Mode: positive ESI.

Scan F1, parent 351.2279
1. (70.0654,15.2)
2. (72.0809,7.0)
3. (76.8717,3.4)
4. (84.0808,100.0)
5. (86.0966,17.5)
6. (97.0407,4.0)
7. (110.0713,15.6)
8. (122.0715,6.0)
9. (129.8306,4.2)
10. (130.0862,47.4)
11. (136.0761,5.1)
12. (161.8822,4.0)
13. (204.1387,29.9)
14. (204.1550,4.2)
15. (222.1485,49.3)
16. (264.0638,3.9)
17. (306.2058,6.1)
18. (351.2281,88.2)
Formula candidates: C19H31N2O4+, score 0.61. Top candidate: [M+H]+ of C19H30N2O4. If C19H31N2O4+: main product ions: 306.2058 C18H28NO3+, 222.1485 C13H20NO2+, 204.1387 C13H18NO+, 136.0761 C8H10NO+, 130.0862 C6H12NO2+, 86.0966 C5H12N+, 84.0808 C5H10N+, 72.0809 C4H10N+, 70.0654 C4H8N+. Observed at 2.2 min.

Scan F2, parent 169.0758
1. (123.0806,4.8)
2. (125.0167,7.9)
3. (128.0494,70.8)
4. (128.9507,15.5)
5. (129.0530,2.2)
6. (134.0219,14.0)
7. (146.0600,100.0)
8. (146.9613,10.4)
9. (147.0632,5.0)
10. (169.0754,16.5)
Likely calcium adduct ion: CaC5H13N4+. (p = 0.74). Observed at 2.4 min.

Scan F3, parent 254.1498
1. (55.0550,6.5) (C4H7+ loss of C8H13N3O3)
2. (69.0701,5.8) (C5H9+ loss of C7H11N3O3)
3. (70.0653,13.2) (C4H8N+ loss of C8H12N2O3)
4. (84.0442,7.4) (C4H6NO+ loss of C8H14N2O2)
5. (84.0809,29.1) (C5H10N+ loss of C7H10N2O3)
6. (107.0854,7.4) (C8H11+ loss of C4H9N3O3)
7. (110.0714,7.5) (C5H8N3+ loss of C7H12O3)
8. (112.0504,29.8) (C4H6N3O+ loss of C8H14O2)
9. (120.0804,12.0) (C8H10N+ loss of C4H10N2O3)
10. (174.0351,7.1)
11. (206.1288,33.6) (C11H16N3O+ loss of CH4O2)
12. (214.0476,8.5)
13. (226.0460,11.7)
14. (236.1405,58.0)
15. (254.1507,100.0) (precursor)
Best ion formula, uncertain: C12H20N3O3+. (p = 0.76). Observed at 2.3 min.

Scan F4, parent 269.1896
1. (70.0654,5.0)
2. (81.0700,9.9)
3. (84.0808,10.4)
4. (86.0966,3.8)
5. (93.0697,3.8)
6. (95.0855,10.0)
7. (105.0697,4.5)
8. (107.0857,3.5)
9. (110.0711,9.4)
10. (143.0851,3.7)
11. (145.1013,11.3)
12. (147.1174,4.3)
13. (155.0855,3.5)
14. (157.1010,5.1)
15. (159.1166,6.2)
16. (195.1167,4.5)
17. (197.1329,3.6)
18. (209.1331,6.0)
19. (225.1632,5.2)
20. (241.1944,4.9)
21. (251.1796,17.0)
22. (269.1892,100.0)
Precursor loses H2O to 251.1796, CO to 241.1944. Small ions: 159.1166 C12H15+, 157.1010 C12H13+, 155.0855 C12H11+, 145.1013 C11H13+, 143.0851 C11H11+, 107.0857 C8H11+, 105.0697 C8H9+, 95.0855 C7H11+, 93.0697 C7H9+, 81.0700 C6H9+. Observed at 2.3 min.

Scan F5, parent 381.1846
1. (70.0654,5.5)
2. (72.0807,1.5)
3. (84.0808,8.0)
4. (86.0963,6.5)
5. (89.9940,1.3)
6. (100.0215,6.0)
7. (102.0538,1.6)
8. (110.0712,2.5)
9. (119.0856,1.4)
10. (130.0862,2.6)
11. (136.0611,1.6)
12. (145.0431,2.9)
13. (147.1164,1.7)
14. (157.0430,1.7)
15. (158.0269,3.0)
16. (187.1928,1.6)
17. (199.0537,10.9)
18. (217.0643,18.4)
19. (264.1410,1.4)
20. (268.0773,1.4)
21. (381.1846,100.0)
Formula candidates: C19H29N2O4S+, score 0.12. Small ions: 147.1164 C11H15+, 130.0862 C6H12NO2+, 119.0856 C9H11+, 110.0712 C5H8N3+, 86.0963 C5H12N+, 84.0808 C5H10N+, 72.0807 C4H10N+, 70.0654 C4H8N+. Commonly read as 86.0963 (leucine or isoleucine immonium), 84.0808 (lysine or pipecolate immonium), 70.0654 (proline immonium), though other structures fit. Observed at 2.3 min.

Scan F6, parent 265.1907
1. (80.0496,14.0) (C5H6N+ loss of C10H19NO2)
2. (84.0809,100.0) (C5H10N+ loss of C10H15NO2)
3. (86.0966,6.5) (C5H12N+ loss of C10H13NO2)
4. (122.0711,31.3)
5. (130.0863,25.7) (C6H12NO2+ loss of C9H13N)
6. (131.0494,5.2) (C9H7O+ loss of C6H18N2O)
7. (134.0966,13.1) (C9H12N+ loss of C6H13NO2)
8. (136.1120,30.7) (C9H14N+ loss of C6H11NO2)
9. (138.1283,5.0) (C9H16N+ loss of C6H9NO2)
10. (144.0477,5.8)
11. (148.1119,39.6) (C10H14N+ loss of C5H11NO2)
12. (151.0980,11.9)
13. (164.1069,5.9) (C10H14NO+ loss of C5H11NO)
14. (202.1590,32.0) (C14H20N+ loss of CH5NO2)
15. (204.1746,75.9) (C14H22N+ loss of CH3NO2)
16. (209.1278,19.3) (C11H17N2O2+ loss of C4H8)
17. (220.0280,6.7)
18. (220.1695,27.8) (C14H22NO+ loss of CH3NO)
19. (230.1172,5.6)
20. (247.1444,6.5)
21. (248.0232,11.6)
22. (265.1909,62.5) (precursor)
Best ion formula, uncertain: C15H25N2O2+. Likely class: Carboxylic acids and derivatives. (p = 0.79). Observed at 2.3 min.

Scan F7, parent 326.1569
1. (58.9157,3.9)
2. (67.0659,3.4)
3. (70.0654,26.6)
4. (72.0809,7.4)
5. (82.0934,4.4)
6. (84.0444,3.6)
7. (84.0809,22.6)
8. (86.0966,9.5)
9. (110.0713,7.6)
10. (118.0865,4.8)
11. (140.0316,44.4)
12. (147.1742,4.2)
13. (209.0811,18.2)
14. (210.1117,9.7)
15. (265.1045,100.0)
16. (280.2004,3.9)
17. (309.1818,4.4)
Formula candidates: C14H25NNaO6+, score 0.25. Small ions: 110.0713 C5H8N3+, 86.0966 C5H12N+, 84.0809 C5H10N+, 72.0809 C4H10N+, 70.0654 C4H8N+. Commonly read as 84.0809 (lysine or pipecolate immonium), 70.0654 (proline immonium), though other structures fit. Observed at 2.3 min.

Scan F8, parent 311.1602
1. (55.0547,3.4) (C4H7+)
2. (70.0655,1.3) (C4H8N+)
3. (82.0655,1.0) (C5H8N+)
4. (83.0494,1.5) (C5H7O+)
5. (84.0812,1.1) (C5H10N+)
6. (96.0446,1.1) (C5H6NO+)
7. (101.0598,3.4) (C5H9O2+)
8. (110.0714,1.4)
9. (111.0553,1.0) (C5H7N2O+)
10. (112.0395,1.5) (C5H6NO2+ loss of C10H17NO3)
11. (136.0393,21.2) (C7H6NO2+ loss of C8H17NO3)
12. (149.0714,0.6)
13. (193.0973,8.7) (C10H13N2O2+ loss of C5H10O3)
14. (211.1078,10.5) (C10H15N2O3+ loss of C5H8O2)
15. (212.1115,0.5)
16. (266.0352,1.1)
17. (267.1337,0.9) (C13H19N2O4+ loss of C2H4O)
18. (288.1820,1.1)
19. (292.1556,0.6)
20. (293.1507,3.9)
21. (311.1602,100.0) (precursor)
Best ion formula, uncertain: C15H23N2O5+. This scan alone may not settle the call. (p = 0.72). Observed at 2.3 min.

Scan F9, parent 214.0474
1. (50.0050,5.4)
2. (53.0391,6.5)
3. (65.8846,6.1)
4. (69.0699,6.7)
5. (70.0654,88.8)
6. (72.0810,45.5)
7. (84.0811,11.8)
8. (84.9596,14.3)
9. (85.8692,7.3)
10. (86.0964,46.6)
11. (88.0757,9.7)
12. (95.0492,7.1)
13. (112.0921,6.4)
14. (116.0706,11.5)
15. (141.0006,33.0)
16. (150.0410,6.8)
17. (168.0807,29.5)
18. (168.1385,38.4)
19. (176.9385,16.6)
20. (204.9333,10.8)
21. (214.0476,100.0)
Best ion formula, uncertain: C10H9NNaO3+. This ion alone may not settle the call. Much of the strong signal is not assigned to this ion. Observed at 2.3 min.

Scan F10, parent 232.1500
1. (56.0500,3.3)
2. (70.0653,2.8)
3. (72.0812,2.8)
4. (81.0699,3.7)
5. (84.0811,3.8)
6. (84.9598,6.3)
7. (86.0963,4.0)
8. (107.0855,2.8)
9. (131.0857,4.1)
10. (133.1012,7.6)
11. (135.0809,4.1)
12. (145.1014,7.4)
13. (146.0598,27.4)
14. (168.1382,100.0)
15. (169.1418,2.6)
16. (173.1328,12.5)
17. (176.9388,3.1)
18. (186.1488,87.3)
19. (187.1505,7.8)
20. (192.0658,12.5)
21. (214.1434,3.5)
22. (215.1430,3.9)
Unknown. Observed at 2.3 min.

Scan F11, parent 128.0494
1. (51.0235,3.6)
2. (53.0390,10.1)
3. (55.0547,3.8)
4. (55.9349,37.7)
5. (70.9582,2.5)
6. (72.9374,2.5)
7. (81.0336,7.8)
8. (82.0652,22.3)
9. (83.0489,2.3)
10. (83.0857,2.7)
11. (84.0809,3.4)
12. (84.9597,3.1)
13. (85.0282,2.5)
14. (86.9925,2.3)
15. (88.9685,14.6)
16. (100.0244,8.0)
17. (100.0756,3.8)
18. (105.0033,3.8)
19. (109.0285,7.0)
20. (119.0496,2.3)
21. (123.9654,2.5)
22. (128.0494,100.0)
Ion formula C9H6N+; adduct and structure open. This ion alone may not settle the call. Observed at 2.3 min.

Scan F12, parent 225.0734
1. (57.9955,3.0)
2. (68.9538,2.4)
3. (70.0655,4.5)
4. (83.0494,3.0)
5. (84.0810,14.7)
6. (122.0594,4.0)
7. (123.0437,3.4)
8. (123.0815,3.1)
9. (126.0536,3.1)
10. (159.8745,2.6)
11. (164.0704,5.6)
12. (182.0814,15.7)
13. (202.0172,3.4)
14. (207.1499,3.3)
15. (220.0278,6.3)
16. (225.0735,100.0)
Small ions: 123.0437 C7H7O2+, 83.0494 C5H7O+, 70.0655 C4H8N+. Commonly read as 70.0655 (proline immonium), though other structures fit. Observed at 2.3 min.

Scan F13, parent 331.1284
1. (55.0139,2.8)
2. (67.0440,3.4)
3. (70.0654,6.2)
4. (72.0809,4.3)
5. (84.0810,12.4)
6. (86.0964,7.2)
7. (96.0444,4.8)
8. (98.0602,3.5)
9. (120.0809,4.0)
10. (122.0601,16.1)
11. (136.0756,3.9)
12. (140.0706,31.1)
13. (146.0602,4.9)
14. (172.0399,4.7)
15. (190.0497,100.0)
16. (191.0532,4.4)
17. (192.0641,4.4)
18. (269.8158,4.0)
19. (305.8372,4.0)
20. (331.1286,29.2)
Formula candidates: C17H19N2O5+, score 0.87. Top candidate: [M+H]+ of C17H18N2O5. If C17H19N2O5+: assigned ions: 190.0497 C10H8NO3+, 172.0399 C10H6NO2+, 146.0602 C9H8NO+, 140.0706 C7H10NO2+, 122.0601 C7H8NO+, 120.0809 C8H10N+, 96.0444 C5H6NO+, 86.0964 C5H12N+, 84.0810 C5H10N+, 72.0809 C4H10N+, 70.0654 C4H8N+. Observed at 2.2 min.

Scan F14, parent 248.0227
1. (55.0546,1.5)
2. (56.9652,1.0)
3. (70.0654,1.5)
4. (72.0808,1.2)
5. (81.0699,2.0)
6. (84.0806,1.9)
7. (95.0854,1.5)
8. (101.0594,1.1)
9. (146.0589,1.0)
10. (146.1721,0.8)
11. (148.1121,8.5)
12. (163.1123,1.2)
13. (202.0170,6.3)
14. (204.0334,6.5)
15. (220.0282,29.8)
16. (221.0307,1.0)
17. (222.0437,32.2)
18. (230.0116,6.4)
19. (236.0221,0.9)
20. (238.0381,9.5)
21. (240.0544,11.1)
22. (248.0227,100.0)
Likely calcium adduct ion: CaC10H10NO4+. (p = 0.82). Observed at 2.4 min.

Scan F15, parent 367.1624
1. (58.0656,7.1) (C3H8N+)
2. (61.9483,5.6)
3. (70.0653,30.9) (C4H8N+)
4. (76.9314,5.6)
5. (84.0810,58.0) (C5H10N+)
6. (86.0965,35.6) (C5H12N+)
7. (109.9243,6.6)
8. (110.0714,30.8) (C5H8N3+)
9. (116.0704,6.4) (C5H10NO2+)
10. (120.0807,25.3) (C8H10N+)
11. (123.0903,6.4)
12. (130.0862,14.1) (C6H12NO2+)
13. (142.0502,7.6) (C6H8NO3+)
14. (147.0915,26.1) (C9H11N2+)
15. (166.0867,8.8) (C9H12NO2+)
16. (220.1336,9.7) (C13H18NO2+ loss of C3H5N3O4)
17. (238.1442,14.4) (C13H20NO3+ loss of C3H3N3O3)
18. (281.1492,100.0) (C14H21N2O4+ loss of C2H2N2O2)
19. (321.1926,5.9)
20. (349.1349,24.9)
21. (350.1341,15.4) (C16H20N3O6+ loss of NH3)
22. (350.2083,7.6)
Best ion formula, uncertain: C16H23N4O6+. This scan alone may not settle the call. (p = 0.85). Observed at 2.3 min.

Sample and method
Source: Mus musculus
Mass spectrometer: Q Exactive
Study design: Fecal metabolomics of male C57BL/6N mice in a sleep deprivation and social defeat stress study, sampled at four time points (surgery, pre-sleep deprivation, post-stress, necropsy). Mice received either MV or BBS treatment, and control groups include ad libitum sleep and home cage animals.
Time: surgery
Strain: C57BL/6N
Treatment: MV
Sleep: sleep deprivation
Extract: methanol-water (1:1)
Method: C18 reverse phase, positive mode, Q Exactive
Material: stool
Latitude and longitude as deposited: 42.06 N, 87.67 W
Dataset: ONR Primary - Stool
Repository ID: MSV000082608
